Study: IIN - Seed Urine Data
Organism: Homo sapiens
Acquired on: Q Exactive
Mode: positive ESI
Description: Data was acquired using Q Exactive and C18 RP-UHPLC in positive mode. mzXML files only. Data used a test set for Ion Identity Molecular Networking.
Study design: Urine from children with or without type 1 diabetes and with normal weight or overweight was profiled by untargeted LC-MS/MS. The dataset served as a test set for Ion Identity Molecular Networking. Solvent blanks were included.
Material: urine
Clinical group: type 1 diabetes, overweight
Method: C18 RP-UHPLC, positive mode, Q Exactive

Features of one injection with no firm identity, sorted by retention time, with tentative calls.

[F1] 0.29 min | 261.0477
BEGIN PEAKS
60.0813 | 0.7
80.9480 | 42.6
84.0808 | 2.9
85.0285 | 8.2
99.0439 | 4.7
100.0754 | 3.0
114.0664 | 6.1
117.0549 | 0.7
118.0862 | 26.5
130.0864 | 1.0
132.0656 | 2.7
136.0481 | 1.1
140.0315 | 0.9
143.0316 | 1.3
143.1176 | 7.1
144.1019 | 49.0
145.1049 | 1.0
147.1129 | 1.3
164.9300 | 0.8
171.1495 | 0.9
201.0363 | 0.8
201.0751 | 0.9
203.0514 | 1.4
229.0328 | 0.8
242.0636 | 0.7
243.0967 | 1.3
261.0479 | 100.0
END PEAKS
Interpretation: Fragments with one fitting formula: 99.0439 C5H7O2+, 85.0285 C4H5O2+. Commonly read as 85.0285 (the acylcarnitine marker), though other structures fit.

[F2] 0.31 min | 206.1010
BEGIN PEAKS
60.0812 | 40.0 [C3H10N+ (C5H6O5 lost)]
61.0401 | 12.3
62.0604 | 22.7 [C2H8NO+ (C6H8O4 lost)]
70.0654 | 14.1 [C4H8N+ (C4H8O5 lost)]
74.0602 | 73.0 [C3H8NO+ (C5H8O4 lost)]
84.0444 | 18.7 [C4H6NO+ (C4H10O4 lost)]
84.0808 | 24.8 [C5H10N+ (C3H6O5 lost)]
84.9597 | 29.7
85.0284 | 71.6 [C4H5O2+ (C4H11NO3 lost)]
86.0318 | 44.1
86.0601 | 92.4 [C4H8NO+ (C4H8O4 lost)]
97.0283 | 42.6 [C5H5O2+ (C3H11NO3 lost)]
98.0600 | 18.2 [C5H8NO+ (C3H8O4 lost)]
100.0756 | 40.5 [C5H10NO+ (C3H6O4 lost)]
103.0388 | 15.4 [C4H7O3+ (C4H9NO2 lost)]
119.0301 | 13.2
126.0548 | 22.1 [C6H8NO2+ (C2H8O3 lost)]
128.0706 | 66.3 [C6H10NO2+ (C2H6O3 lost)]
130.0499 | 12.7 [C5H8NO3+ (C3H8O2 lost)]
130.1226 | 28.3
132.1020 | 16.4 [C6H14NO2+ (C2H2O3 lost)]
135.0075 | 14.4
140.0704 | 14.8 [C7H10NO2+ (CH6O3 lost)]
142.0862 | 24.1 [C7H12NO2+ (CH2O2 + H2O lost)]
146.0811 | 33.6 [C6H12NO3+ (C2H4O2 lost)]
147.0250 | 89.3
158.0811 | 43.3 [C7H12NO3+ (CH4O2 lost)]
160.0964 | 15.3 [C7H14NO3+ (CH2O2 lost)]
161.0518 | 20.5
163.0025 | 38.7
165.0354 | 22.7
166.0838 | 15.0
170.0811 | 38.6 [C8H12NO3+ (2 H2O lost)]
179.0623 | 12.4
188.0915 | 98.5 [C8H14NO4+ (H2O lost)]
206.1027 | 100.0 [C8H16NO5+ (precursor)]
END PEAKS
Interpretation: Best ion formula, uncertain: C8H16NO5+. A better scan would help confirm this.

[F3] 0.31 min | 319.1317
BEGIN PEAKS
81.0336 | 23.2 [C5H5O+]
81.0447 | 6.8 [C4H5N2+]
83.0604 | 9.5 [C4H7N2+]
95.0603 | 55.4 [C5H7N2+]
96.0443 | 8.4 [C5H6NO+]
96.0633 | 5.0
108.0555 | 9.5 [C5H6N3+]
109.0638 | 6.4
110.0712 | 28.4 [C5H8N3+]
111.0439 | 4.8
111.0552 | 4.5 [C5H7N2O+]
112.0868 | 6.7 [C5H10N3+]
122.0600 | 3.8
122.0712 | 6.9 [C6H8N3+ (C10H12ClNO lost)]
124.0868 | 10.0 [C6H10N3+ (C10H10ClNO lost)]
126.0549 | 3.1
136.0480 | 4.6
140.0685 | 4.8
154.0974 | 7.2 [C7H12N3O+ (C9H8ClN lost)]
156.0767 | 34.2
157.0807 | 4.2
174.1024 | 3.2
190.0973 | 100.0 [C10H12N3O+ (C6H8ClN lost)]
191.1008 | 21.7
194.0923 | 6.2
200.0437 | 4.0
202.0973 | 11.8 [C11H12N3O+ (C5H8ClN lost)]
203.1503 | 3.5
220.1080 | 18.6
221.1114 | 4.4
238.1184 | 51.5
239.1217 | 12.3
256.1288 | 10.8
282.1076 | 14.5
283.1110 | 4.1
300.1182 | 9.1
END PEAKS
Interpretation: Best ion formula, uncertain: C16H20ClN4O+.

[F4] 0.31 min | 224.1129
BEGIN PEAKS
56.0500 | 3.0
60.0448 | 7.0 [C2H6NO+ (C6H12O5 lost)]
61.0400 | 100.0
62.0604 | 11.0 [C2H8NO+ (C6H10O5 lost)]
69.0337 | 2.8
72.0446 | 2.5
74.0602 | 28.5 [C3H8NO+ (C5H10O5 lost)]
84.0444 | 2.1
84.0808 | 17.3 [C5H10N+ (C3H8O6 lost)]
85.0284 | 9.0 [C4H5O2+ (C4H13NO4 lost)]
86.0601 | 45.1 [C4H8NO+ (C4H10O5 lost)]
96.0443 | 2.9
97.0283 | 22.3 [C5H5O2+ (C3H13NO4 lost)]
98.0600 | 6.1 [C5H8NO+ (C3H10O5 lost)]
100.0756 | 2.4
103.0389 | 4.9 [C4H7O3+ (C4H11NO3 lost)]
104.0706 | 2.5
104.9923 | 8.6
114.0661 | 5.5
116.9921 | 2.3
118.0861 | 6.7 [C5H12NO2+ (C3H6O4 lost)]
126.0549 | 8.7 [C6H8NO2+ (C2H10O4 lost)]
127.0390 | 6.1 [C6H7O3+ (C2H11NO3 lost)]
128.0705 | 10.2 [C6H10NO2+ (C2H8O4 lost)]
130.0862 | 7.4 [C6H12NO2+ (C2H6O4 lost)]
140.0705 | 4.6 [C7H10NO2+ (CH8O4 lost)]
142.0863 | 2.1
144.0655 | 8.2 [C6H10NO3+ (C2H8O3 lost)]
152.0705 | 2.6
158.0812 | 28.6 [C7H12NO3+ (CH6O3 lost)]
170.0811 | 7.9 [C8H12NO3+ (3 H2O lost)]
179.1176 | 2.8
188.0916 | 57.5 [C8H14NO4+ (2 H2O lost)]
206.1023 | 94.0 [C8H16NO5+ (H2O lost)]
207.1059 | 4.1
224.1127 | 5.4 [C8H18NO6+ (precursor)]
END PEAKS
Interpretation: C8H18NO6+; most likely C8H17NO6 as [M+H]+. No structure assigned. Likely class: Organooxygen compounds.

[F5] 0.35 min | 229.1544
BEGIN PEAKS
58.0655 | 1.6 [C3H8N+ (C8H13NO3 lost)]
60.0812 | 3.1 [C3H10N+ protonated trimethylamine]
70.0654 | 16.7 [C4H8N+ pyrrolinium (proline/pyrrolidine immonium)]
100.0756 | 1.7 [C5H10NO+ (C6H11NO2 lost)]
101.0788 | 0.8
114.0548 | 1.3 [C5H8NO2+ (C6H13NO lost)]
124.0756 | 1.9 [C7H10NO+ (C4H11NO2 lost)]
132.0654 | 2.5 [C5H10NO3+ (C6H11N lost)]
142.0862 | 16.9 [C7H12NO2+ (C4H9NO lost)]
170.0810 | 1.5 [C8H12NO3+ (C3H9N lost)]
170.1373 | 1.5
229.1545 | 100.0 [C11H21N2O3+ (precursor)]
END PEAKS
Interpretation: [M]+ of C11H21N2O3, probably Tmap, CC(C(=O)N1CCCC1C(=O)[O-])[N+](C)(C)C. Likely class: Carboxylic acids and derivatives.
Possible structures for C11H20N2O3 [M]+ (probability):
Tmap, CC(C(=O)N1CCCC1C(=O)[O-])[N+](C)(C)C, p=70%
none of these, p=30%

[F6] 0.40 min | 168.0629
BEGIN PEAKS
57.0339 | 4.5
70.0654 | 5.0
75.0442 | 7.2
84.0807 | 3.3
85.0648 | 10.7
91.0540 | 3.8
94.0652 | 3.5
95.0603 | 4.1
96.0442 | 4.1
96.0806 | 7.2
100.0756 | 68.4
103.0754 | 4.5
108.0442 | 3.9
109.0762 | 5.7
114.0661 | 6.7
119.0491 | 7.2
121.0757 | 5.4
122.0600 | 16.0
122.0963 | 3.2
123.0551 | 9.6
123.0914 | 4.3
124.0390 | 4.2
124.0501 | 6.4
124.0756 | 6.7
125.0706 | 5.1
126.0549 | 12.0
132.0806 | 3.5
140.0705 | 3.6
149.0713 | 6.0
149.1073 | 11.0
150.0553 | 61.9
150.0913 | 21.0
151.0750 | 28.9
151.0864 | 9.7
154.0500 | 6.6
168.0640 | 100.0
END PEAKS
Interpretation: Composition C6H11NNaO3+; not identified further. This ion alone may not settle the call.

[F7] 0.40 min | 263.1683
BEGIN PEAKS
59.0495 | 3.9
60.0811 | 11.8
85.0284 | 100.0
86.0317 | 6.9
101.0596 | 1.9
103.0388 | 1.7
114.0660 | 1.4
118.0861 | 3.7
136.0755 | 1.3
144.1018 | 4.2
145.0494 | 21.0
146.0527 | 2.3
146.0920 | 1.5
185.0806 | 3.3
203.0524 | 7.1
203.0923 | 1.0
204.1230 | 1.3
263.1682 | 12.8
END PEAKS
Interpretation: Best ion formula, uncertain: C12H24NO5+. What was isolated is the M+1 isotope of that ion.

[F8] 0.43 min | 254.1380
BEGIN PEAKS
61.0400 | 9.1
70.0654 | 21.0 [C4H8N+ (C9H12O4 lost)]
81.0337 | 5.4 [C5H5O+ (C8H15NO3 lost)]
83.0604 | 14.2
84.0808 | 52.8 [C5H10N+ (C8H10O4 lost)]
86.0963 | 5.0 [C5H12N+ (C8H8O4 lost)]
88.0392 | 11.8 [C3H6NO2+ (C10H14O2 lost)]
108.0442 | 6.1 [C6H6NO+ (C7H14O3 lost)]
109.0648 | 6.3 [C7H9O+ (C6H11NO3 lost)]
111.0803 | 5.0 [C7H11O+ (C6H9NO3 lost)]
114.0661 | 79.5
118.0862 | 5.7 [C5H12NO2+ (C8H8O2 lost)]
120.0807 | 9.6 [C8H10N+ (C5H10O4 lost)]
126.0912 | 14.5 [C7H12NO+ (C6H8O3 lost)]
127.0389 | 20.9 [C6H7O3+ (C7H13NO lost)]
127.1228 | 13.5
130.0497 | 6.0 [C5H8NO3+ (C8H12O lost)]
130.0860 | 9.8 [C6H12NO2+ (C7H8O2 lost)]
136.1119 | 16.1 [C9H14N+ (C4H6O4 lost)]
137.0706 | 5.5
143.0466 | 6.4
144.1019 | 14.9 [C7H14NO2+ (C6H6O2 lost)]
148.1121 | 6.5 [C10H14N+ (C3H6O4 lost)]
150.1025 | 6.2
166.0959 | 6.7
167.0697 | 14.8 [C9H11O3+ (C4H9NO lost)]
167.1179 | 9.4
180.1014 | 5.2 [C10H14NO2+ (C3H6O2 lost)]
192.1015 | 21.7 [C11H14NO2+ (C2H6O2 lost)]
194.1290 | 11.4 [C12H18O2+•]
195.1126 | 83.0
212.1394 | 8.1
218.0808 | 5.6
236.1277 | 37.0 [C13H18NO3+ (H2O lost)]
237.1324 | 6.5
254.1395 | 100.0 [C13H20NO4+ (precursor)]
END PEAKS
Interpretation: Best ion formula, uncertain: C13H20NO4+. A better scan would help confirm this.

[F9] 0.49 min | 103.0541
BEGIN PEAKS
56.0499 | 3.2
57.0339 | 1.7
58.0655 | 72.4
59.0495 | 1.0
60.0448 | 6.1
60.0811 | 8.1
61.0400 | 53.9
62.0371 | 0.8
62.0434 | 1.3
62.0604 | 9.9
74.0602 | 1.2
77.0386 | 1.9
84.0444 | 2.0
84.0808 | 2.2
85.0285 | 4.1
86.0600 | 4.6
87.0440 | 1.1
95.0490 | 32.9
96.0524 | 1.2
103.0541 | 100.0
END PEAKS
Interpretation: Unknown.

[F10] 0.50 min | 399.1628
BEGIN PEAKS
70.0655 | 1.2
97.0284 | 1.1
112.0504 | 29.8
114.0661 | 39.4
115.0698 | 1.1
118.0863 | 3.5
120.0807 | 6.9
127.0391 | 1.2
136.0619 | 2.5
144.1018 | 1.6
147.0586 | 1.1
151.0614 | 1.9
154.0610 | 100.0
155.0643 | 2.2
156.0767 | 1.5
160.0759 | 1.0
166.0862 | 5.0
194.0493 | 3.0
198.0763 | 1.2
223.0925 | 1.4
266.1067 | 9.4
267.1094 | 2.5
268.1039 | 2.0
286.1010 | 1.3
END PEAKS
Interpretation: Fragments with one fitting formula: 154.0610 C6H8N3O2+, 120.0807 C8H10N+, 114.0661 C4H8N3O+, 112.0504 C4H6N3O+. Candidate ion formulas, none certain: C15H23N6O7+ (score 0.15, explains 90%).

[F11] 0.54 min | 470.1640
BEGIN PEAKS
70.0654 | 4.1 [C4H8N+]
85.0285 | 2.4
101.0596 | 2.3
114.0661 | 2.3
120.0807 | 18.3 [C8H10N+]
127.0390 | 4.0
129.0545 | 100.0 [C6H9O3+]
130.0580 | 2.6
137.0457 | 2.8
141.0185 | 4.0
166.0862 | 11.8 [C9H12NO2+]
242.0984 | 1.7
294.1697 | 5.1 [C16H24NO4+ (C5H4O7 lost)]
305.0853 | 2.7
END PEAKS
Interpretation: Best ion formula, uncertain: C21H28NO11+.

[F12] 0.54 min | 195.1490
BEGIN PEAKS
70.0654 | 18.7 [C4H8N+ (C7H11NO lost)]
88.0757 | 46.1 [C4H10NO+ (C7H9N lost)]
89.0597 | 35.4
94.0651 | 9.9 [C6H8N+ (C5H11NO lost)]
96.0443 | 8.9 [C5H6NO+ (C6H13N lost)]
108.0806 | 37.0 [C7H10N+ (C4H9NO lost)]
109.0760 | 9.2 [C6H9N2+ (C5H10O lost)]
110.0599 | 5.7 [C6H8NO+ (C5H11N lost)]
110.0965 | 7.2 [C7H12N+ (C4H7NO lost)]
120.0444 | 16.0
120.0807 | 17.9 [C8H10N+ (C3H9NO lost)]
121.0283 | 96.0
122.0964 | 11.8 [C8H12N+ (C3H7NO lost)]
124.0755 | 4.5 [C7H10NO+ (C4H9N lost)]
133.0856 | 9.2
134.0963 | 6.7 [C9H12N+ (C2H7NO lost)]
135.0439 | 4.4
135.0915 | 13.5 [C8H11N2+ (C3H8O lost)]
136.0759 | 6.1 [C8H10NO+ (C3H9N lost)]
137.0596 | 7.0
149.0710 | 4.6
149.1071 | 9.7 [C9H13N2+ (C2H6O lost)]
150.0915 | 12.1 [C9H12NO+ (C2H7N lost)]
152.0712 | 5.1
152.1069 | 100.0 [C9H14NO+ (C2H5N lost)]
153.0546 | 7.4
164.1069 | 5.4 [C10H14NO+ (CH5N lost)]
166.0862 | 14.0
166.1225 | 27.0 [C10H16NO+ (CH3N lost)]
168.1014 | 4.7
176.0707 | 5.0
176.1067 | 25.2
177.1008 | 25.3
178.0862 | 30.9
178.1223 | 18.3 [C11H16NO+ (NH3 lost)]
195.1489 | 78.5 [C11H19N2O+ (precursor)]
END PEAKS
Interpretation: Best ion formula, uncertain: C11H19N2O+.

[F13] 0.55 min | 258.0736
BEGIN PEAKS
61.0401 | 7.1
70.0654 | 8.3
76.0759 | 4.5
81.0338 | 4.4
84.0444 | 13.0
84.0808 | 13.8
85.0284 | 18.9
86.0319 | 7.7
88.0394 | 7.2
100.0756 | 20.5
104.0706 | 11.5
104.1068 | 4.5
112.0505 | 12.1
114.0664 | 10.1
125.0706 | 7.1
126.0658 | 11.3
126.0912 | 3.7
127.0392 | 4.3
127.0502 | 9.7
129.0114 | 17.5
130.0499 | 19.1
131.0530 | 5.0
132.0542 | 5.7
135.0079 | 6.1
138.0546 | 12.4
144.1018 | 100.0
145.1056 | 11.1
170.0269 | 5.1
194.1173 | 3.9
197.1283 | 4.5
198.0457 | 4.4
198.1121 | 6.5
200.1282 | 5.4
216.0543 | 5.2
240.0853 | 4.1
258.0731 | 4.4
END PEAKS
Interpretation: Best ion formula, uncertain: C12H13NNaO4+. This ion alone may not settle the call.

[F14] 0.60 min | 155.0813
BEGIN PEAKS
56.0500 | 0.6
68.0133 | 1.0
70.0654 | 1.5
81.0700 | 3.3 [C6H9+ (CH2N2O2 lost)]
83.0493 | 1.1
83.0605 | 1.0
85.0285 | 0.5
85.0648 | 0.6
86.0964 | 0.5
93.0447 | 0.6
95.0491 | 0.8
95.0603 | 1.9
108.0810 | 0.6
109.0396 | 0.5
109.0648 | 2.4
109.0762 | 0.6
110.0712 | 27.7
110.0959 | 0.7
111.0440 | 2.5 [C6H7O2+ (CH4N2 lost)]
112.0506 | 0.6
114.0547 | 0.6
114.0661 | 1.5
126.0546 | 0.7
126.0743 | 0.6
127.0501 | 48.4 [C5H7N2O2+ (C2H4 lost)]
127.0852 | 0.7
128.0540 | 1.2
136.0393 | 1.1
136.0755 | 0.9
137.0594 | 0.9
137.0707 | 0.8
137.1070 | 0.6
138.0546 | 0.5
138.0911 | 1.1
155.0813 | 100.0 [C7H11N2O2+ (precursor)]
END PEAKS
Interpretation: C7H11N2O2+; most likely C7H10N2O2 as [M+H]+. No structure assigned.

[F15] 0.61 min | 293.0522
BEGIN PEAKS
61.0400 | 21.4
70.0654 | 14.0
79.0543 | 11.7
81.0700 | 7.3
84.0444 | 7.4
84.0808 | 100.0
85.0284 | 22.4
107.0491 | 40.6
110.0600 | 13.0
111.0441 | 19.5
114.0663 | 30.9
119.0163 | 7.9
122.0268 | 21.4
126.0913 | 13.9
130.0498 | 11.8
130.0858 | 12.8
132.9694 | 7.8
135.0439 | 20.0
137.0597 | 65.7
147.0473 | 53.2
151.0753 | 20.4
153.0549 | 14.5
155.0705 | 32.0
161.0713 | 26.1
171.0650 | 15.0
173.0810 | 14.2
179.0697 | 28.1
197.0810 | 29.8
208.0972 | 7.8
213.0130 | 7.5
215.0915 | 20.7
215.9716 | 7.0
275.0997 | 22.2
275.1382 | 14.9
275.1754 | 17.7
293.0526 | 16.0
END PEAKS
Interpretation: Fragments with one fitting formula: 155.0705 C8H11O3+, 153.0549 C8H9O3+, 130.0498 C5H8NO3+, 126.0913 C7H12NO+, 111.0441 C6H7O2+, 110.0600 C6H8NO+, 107.0491 C7H7O+, 85.0284 C4H5O2+, 84.0808 C5H10N+, 84.0444 C4H6NO+, 81.0700 C6H9+, 79.0543 C6H7+, 70.0654 C4H8N+. Commonly read as 84.0808 (lysine or pipecolate immonium), though other structures fit.

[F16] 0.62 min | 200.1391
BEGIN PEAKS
61.0400 | 5.9
70.0654 | 8.5 [C4H8N+ (C5H10N2O2 lost)]
72.0810 | 8.6 [C4H10N+ (C5H8N2O2 lost)]
81.0336 | 5.4 [C5H5O+ (C4H13N3O lost)]
85.0284 | 15.5 [C4H5O2+ (C5H13N3 lost)]
86.0317 | 6.9
86.0965 | 7.0 [C5H12N+ (C4H6N2O2 lost)]
93.0698 | 7.7 [C7H9+ (C2H9N3O2 lost)]
97.1008 | 5.2 [C7H13+ (C2H5N3O2 lost)]
98.9754 | 5.9
112.0755 | 5.5 [C6H10NO+ (C3H8N2O lost)]
114.0546 | 6.9 [C5H8NO2+ (C4H10N2 lost)]
119.0857 | 6.2
121.0758 | 6.2 [C7H9N2+ (C2H9NO2 lost)]
125.0238 | 11.5
125.0709 | 5.4 [C6H9N2O+ (C3H9NO lost)]
126.0909 | 7.8 [C7H12NO+ (C2H6N2O lost)]
127.0388 | 7.6
135.0076 | 6.6
135.0804 | 7.2
135.0917 | 5.5 [C8H11N2+ (CH7NO2 lost)]
136.0754 | 5.8 [C8H10NO+ (CH8N2O lost)]
137.0958 | 8.6
138.0910 | 6.3 [C8H12NO+ (CH6N2O lost)]
140.0704 | 11.6 [C7H10NO2+ (C2H8N2 lost)]
142.0864 | 5.1 [C7H12NO2+ (C2H6N2 lost)]
153.0910 | 5.6
154.0861 | 50.3 [C8H12NO2+ (CH6N2 lost)]
154.1222 | 5.8
155.0813 | 100.0 [C7H11N2O2+ (C2H7N lost)]
163.0867 | 10.9
164.1071 | 5.5
181.0963 | 8.8
182.0808 | 25.4
182.1168 | 14.1
184.0603 | 25.6
END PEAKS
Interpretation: Best ion formula, uncertain: C9H18N3O2+.
